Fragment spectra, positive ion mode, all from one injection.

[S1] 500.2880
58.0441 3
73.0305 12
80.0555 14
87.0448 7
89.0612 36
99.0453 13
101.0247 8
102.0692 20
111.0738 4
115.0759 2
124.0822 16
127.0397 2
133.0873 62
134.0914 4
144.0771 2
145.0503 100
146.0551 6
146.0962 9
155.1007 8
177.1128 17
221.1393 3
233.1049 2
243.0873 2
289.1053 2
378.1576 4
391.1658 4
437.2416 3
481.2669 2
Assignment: By mass alone: 89.0612 C4H9O2+, 87.0448 C4H7O2+, 73.0305 C3H5O2+. Possible markers: 89.0612 (polyethylene glycol unit). Eluted at 244 s.

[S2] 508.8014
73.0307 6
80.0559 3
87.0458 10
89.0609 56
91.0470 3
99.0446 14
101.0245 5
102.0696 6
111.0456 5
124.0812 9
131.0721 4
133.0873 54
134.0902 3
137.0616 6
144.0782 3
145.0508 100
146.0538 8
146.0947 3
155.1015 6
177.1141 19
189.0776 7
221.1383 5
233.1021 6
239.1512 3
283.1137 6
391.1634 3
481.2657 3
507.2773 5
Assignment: By mass alone: 89.0609 C4H9O2+, 87.0458 C4H7O2+. Possible markers: 89.0609 (polyethylene glycol unit). Eluted at 245 s.

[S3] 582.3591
73.0294 11 C3H5O2+
80.0561 12
87.0458 12 C4H7O2+
89.0612 84
90.0634 4
102.0690 29
111.0742 8
124.0824 35
126.0231 4
131.0710 5 C6H11O3+
133.0870 100
134.0920 4
142.0919 3
146.0951 14
155.1012 16
159.1010 3
164.1060 4
175.0978 3
177.1136 35
221.1415 5
246.9825 4
267.1598 10 C15H23O4+
337.1032 5
487.1714 6
559.9661 5
560.3030 4
579.3224 5
580.3293 5
Assignment: Ion formula probably C38H48NO4+. This ion alone may not settle the call. Confidence 0.68. Eluted at 245 s.

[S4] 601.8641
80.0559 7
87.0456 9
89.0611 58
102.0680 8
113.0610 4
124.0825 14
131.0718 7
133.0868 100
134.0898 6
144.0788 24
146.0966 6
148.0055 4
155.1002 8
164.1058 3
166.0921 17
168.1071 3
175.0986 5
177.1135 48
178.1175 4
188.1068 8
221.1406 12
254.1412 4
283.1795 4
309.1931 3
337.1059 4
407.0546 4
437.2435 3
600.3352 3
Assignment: By mass alone: 89.0611 C4H9O2+, 87.0456 C4H7O2+. Possible markers: 89.0611 (polyethylene glycol unit). Eluted at 246 s.

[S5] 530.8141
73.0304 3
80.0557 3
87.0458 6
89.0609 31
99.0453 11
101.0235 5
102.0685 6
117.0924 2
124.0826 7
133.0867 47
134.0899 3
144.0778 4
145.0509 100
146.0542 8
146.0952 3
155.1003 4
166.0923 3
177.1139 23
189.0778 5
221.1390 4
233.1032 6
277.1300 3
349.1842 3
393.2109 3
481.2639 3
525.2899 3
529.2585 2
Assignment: By mass alone: 89.0609 C4H9O2+, 87.0458 C4H7O2+. Possible markers: 89.0609 (polyethylene glycol unit). Eluted at 246 s.

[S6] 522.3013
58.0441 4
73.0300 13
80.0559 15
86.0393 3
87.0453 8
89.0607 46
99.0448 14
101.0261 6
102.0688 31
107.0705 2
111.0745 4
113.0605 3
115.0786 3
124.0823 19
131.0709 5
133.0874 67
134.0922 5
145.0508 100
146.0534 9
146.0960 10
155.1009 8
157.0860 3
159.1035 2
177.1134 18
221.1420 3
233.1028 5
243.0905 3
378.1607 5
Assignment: By mass alone: 89.0607 C4H9O2+, 87.0453 C4H7O2+, 73.0300 C3H5O2+. Possible markers: 89.0607 (polyethylene glycol unit). Eluted at 247 s.

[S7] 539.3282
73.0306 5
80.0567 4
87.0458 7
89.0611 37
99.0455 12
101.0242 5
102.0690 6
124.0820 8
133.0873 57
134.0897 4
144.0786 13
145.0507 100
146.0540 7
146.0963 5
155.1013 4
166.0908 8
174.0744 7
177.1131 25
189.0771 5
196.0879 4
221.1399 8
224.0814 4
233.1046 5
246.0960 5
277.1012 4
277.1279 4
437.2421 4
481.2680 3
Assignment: By mass alone: 89.0611 C4H9O2+, 87.0458 C4H7O2+. Possible markers: 89.0611 (polyethylene glycol unit). Eluted at 247 s.

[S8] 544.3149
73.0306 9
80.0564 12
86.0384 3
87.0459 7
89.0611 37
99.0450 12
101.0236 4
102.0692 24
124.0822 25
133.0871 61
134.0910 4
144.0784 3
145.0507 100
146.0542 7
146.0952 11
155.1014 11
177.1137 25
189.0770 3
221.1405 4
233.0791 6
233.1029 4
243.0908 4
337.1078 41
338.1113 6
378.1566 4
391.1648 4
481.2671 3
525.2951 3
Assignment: By mass alone: 89.0611 C4H9O2+, 87.0459 C4H7O2+, 73.0306 C3H5O2+. Possible markers: 89.0611 (polyethylene glycol unit). Eluted at 248 s.

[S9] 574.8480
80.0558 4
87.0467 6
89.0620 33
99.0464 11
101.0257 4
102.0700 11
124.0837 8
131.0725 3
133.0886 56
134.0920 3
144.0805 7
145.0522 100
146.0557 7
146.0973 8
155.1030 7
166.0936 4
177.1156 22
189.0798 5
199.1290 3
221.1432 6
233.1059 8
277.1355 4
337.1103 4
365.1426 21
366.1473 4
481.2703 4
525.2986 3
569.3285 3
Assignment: By mass alone: 99.0464 C5H7O2+, 89.0620 C4H9O2+. Possible markers: 89.0620 (polyethylene glycol unit). Eluted at 251 s.

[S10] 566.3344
58.0446 3
73.0313 12
80.0576 11
87.0462 10 C4H7O2+
89.0621 49
90.0651 4
99.0472 12
101.0255 4
102.0707 21
111.0749 5
113.0630 3
124.0840 23
133.0888 67
134.0917 5
145.0526 100
146.0551 3
146.0978 12 C10H12N+
155.1015 8
175.0995 4
177.1157 23
189.0785 3
221.1428 5
233.1053 4
249.1507 3
337.1112 17
338.1132 3
391.1682 3
563.3448 4
Assignment: Ion formula probably C30H48NO9+. This ion alone may not settle the call. Confidence 0.59. Eluted at 252 s.

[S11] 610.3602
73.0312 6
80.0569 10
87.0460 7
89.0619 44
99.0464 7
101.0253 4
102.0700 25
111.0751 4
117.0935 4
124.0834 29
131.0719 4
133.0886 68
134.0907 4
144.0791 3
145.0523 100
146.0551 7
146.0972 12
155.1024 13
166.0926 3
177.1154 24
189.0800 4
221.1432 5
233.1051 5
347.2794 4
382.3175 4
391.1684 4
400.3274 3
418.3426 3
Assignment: By mass alone: 99.0464 C5H7O2+, 89.0619 C4H9O2+, 87.0460 C4H7O2+. Possible markers: 89.0619 (polyethylene glycol unit). Eluted at 254 s.

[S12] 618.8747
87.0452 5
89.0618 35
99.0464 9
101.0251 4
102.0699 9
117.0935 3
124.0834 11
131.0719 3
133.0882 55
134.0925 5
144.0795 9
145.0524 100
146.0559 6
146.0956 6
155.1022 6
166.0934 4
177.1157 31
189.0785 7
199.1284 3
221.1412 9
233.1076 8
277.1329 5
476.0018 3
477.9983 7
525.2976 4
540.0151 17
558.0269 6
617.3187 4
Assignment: By mass alone: 99.0464 C5H7O2+, 89.0618 C4H9O2+. Possible markers: 89.0618 (polyethylene glycol unit). Eluted at 255 s.

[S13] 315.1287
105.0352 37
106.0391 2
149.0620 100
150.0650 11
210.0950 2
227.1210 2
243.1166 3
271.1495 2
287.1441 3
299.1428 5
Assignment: Candidate ion formulas, none certain: C16H19N4OS+ 0.24. Eluted at 261 s.

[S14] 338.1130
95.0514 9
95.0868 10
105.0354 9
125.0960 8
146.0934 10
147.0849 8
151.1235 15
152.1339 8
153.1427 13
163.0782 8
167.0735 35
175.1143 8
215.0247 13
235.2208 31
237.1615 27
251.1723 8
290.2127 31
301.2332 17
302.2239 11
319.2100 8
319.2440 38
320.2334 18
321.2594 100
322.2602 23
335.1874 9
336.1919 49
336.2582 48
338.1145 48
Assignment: By mass alone: 95.0868 C7H11+, 95.0514 C6H7O+. Eluted at 263 s.

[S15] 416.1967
95.0881 5
99.0435 5 C5H7O2+
105.0356 36 C7H5O+
107.0858 7 C8H11+
143.0840 5
147.1193 7 C11H15+
149.0613 100 C9H9O2+
150.0667 6
163.0780 7 C10H11O2+
167.0739 6
179.0079 7
184.1729 15
197.0147 17
197.1345 5 C15H17+
215.0239 16
267.0567 6
285.0699 8
295.0880 9
296.1010 44 C10H18NO9+
297.1055 8
313.0999 13
321.2336 6
339.2447 6
371.0772 6
399.1208 8
413.2394 8
413.2902 5
414.2982 7
Assignment: Ion formula probably C19H30NO9+. Confidence 0.73. Eluted at 272 s.

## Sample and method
Sample origin: Homo sapiens
Instrument: maXis
Preparation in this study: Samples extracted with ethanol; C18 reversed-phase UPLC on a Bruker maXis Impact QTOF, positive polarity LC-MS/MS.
Clinical group: healthy late preterm infant
Method: C18 RP-UPLC maXis Impact positive mode
Material: feces
